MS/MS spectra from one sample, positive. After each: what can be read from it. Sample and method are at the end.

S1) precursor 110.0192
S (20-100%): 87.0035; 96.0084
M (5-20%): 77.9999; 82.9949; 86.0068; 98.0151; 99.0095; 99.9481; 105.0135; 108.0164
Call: Probably not a sample metabolite as such: magnesium adduct ion, MgC2H7O2Na+. Retention time: 107 s.

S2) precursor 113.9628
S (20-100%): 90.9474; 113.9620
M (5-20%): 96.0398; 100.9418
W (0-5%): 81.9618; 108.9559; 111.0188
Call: Reads as inorganic or metal-containing ion. Retention time: 125 s.

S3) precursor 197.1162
S (20-100%): 179.1051 [C11H15O2+ (H2O lost)]; 197.1169 [C11H17O3+ (precursor)]
M (5-20%): 133.0997 [C10H13+ (CH2O2 + H2O lost)]; 135.1172 [C10H15+ (CH2O3 lost)]; 155.9735; 161.0948 [C11H13O+ (2 H2O lost)]; 173.9835; 180.1057
W (0-5%): 107.0864 [C8H11+ (C3H6O3 lost)]; 117.0648
Call: C11H17O3+; most likely C11H16O3 as [M+H]+. No structure assigned. Retention time: 134 s.
Structure candidates for C11H16O3 [M+H]+, most likely first: 0.29 CC1(C)CC(O)CC2(C)OC1=CC2=O | 0.21 Loliolide, CC1(C)CC(O)CC2(C)OC(=O)C=C12 | 0.50 not listed

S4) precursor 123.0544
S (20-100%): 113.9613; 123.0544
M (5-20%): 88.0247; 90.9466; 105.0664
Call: C6H7N2O+; most likely C6H6N2O as [M+H]+. No structure assigned. Retention time: 118 s.

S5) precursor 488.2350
S (20-100%): 143.1177 [C7H15N2O+]; 171.0757 [C7H11N2O3+]; 318.1284; 319.1344; 488.2354 [C24H34N5O4S+ (precursor)]
M (5-20%): 86.0576; 136.0674; 378.1928; 396.1479; 485.2765
Call: Tentatively Cc1ncsc1-c1ccc(CNC(=O)C2CC(O)CN2C(=O)C(NC(=O)CN)C(C)(C)C)cc1 or a related isomer (C24H33N5O4S, [M+H]+). A better scan would help confirm this. Retention time: 104 s.
Structure candidates for C24H33N5O4S [M+H]+, most likely first: 0.58 Cc1ncsc1-c1ccc(CNC(=O)C2CC(O)CN2C(=O)C(NC(=O)CN)C(C)(C)C)cc1 | 0.42 not listed

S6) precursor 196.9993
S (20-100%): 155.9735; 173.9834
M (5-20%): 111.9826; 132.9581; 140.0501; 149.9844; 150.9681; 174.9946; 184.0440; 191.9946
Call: Reads as inorganic or metal-containing ion. Retention time: 120 s.

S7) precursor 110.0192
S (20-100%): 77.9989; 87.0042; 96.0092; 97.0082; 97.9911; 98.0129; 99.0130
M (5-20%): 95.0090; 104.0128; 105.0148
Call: Probably not a sample metabolite as such: magnesium adduct ion, MgC2H7O2Na+. Retention time: 137 s.

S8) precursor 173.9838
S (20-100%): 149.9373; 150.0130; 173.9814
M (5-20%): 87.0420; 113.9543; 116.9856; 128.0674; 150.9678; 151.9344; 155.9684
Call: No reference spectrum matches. No confident formula. Retention time: 113 s.

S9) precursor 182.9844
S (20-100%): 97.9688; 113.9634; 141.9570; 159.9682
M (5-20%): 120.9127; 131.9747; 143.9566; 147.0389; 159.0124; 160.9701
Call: Reads as inorganic or metal-containing ion. Retention time: 121 s.

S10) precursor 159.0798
S (20-100%): 129.0698 [C10H9+ (CH2O lost)]; 131.0848 [C10H11+ (CO lost)]; 159.0799 [C11H11O+ (precursor)]
M (5-20%): 98.9754; 117.0710; 119.0482 [C8H7O+ (C3H4 lost)]; 128.0591; 130.0779; 141.0681; 148.0304
Call: Ion formula C11H11O+; adduct and structure open. A better scan would help confirm this. Retention time: 130 s.

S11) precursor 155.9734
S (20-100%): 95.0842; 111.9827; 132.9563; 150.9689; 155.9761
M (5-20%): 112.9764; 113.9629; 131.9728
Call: Reads as inorganic or metal-containing ion. Retention time: 118 s.

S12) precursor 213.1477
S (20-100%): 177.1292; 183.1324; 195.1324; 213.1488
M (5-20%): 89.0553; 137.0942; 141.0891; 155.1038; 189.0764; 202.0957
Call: Ion formula probably C12H21O3+. Much of the strong signal is not assigned to this ion. Retention time: 144 s.

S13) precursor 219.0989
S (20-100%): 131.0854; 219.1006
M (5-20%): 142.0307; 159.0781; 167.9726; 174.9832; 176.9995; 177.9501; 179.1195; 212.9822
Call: Ion formula probably C11H16NaO3+. Retention time: 135 s.

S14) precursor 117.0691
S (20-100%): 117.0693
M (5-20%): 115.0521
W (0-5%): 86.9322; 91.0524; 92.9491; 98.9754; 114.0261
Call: Ion formula C9H9+; adduct and structure open. A better scan would help confirm this. Retention time: 134 s.

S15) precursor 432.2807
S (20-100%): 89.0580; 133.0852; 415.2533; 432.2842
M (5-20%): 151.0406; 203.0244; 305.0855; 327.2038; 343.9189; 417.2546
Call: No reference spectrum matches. No confident formula. Losses from the precursor: NH3 to 415.2533. Retention time: 118 s.

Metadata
Instrument: maXis
Study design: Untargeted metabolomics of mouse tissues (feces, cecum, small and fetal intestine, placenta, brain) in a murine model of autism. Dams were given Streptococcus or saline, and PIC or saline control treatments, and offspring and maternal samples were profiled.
Run type: blank
Study: CalTech murine model autism study
